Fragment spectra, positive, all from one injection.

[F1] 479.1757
VS [over 50%] | 317.1208 [C12H22NaO8+]	479.1736 [C18H32NaO13+ precursor]
S [15 to 50%] | 299.1103 [C12H20NaO7+]
W [up to 4%] | 132.1018	203.0522
Interpretation: Tentative composition C18H32NaO13+. It comes off at 1.9 min.

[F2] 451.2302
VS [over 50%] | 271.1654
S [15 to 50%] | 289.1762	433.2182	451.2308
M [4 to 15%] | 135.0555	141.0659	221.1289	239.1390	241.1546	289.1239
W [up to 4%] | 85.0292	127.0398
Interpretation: Formula candidates: C20H31N6O6+ (90% of fragment height). Losses from the precursor: C6H10O5 to 289.1762. Small ions: 141.0659 C6H9N2O2+. It comes off at 1.9 min.

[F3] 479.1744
VS [over 50%] | 317.1208 [C12H22NaO8+]	479.1741 [C18H32NaO13+ precursor]
S [15 to 50%] | 299.1103 [C12H20NaO7+]
W [up to 4%] | 203.0528	334.9258
Interpretation: Tentative composition C18H32NaO13+. It comes off at 2.3 min.

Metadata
Species: Quercus rubra
MS platform: Orbitrap Fusion
Setting: botanical garden, adult live plants
Material: leaf
Study: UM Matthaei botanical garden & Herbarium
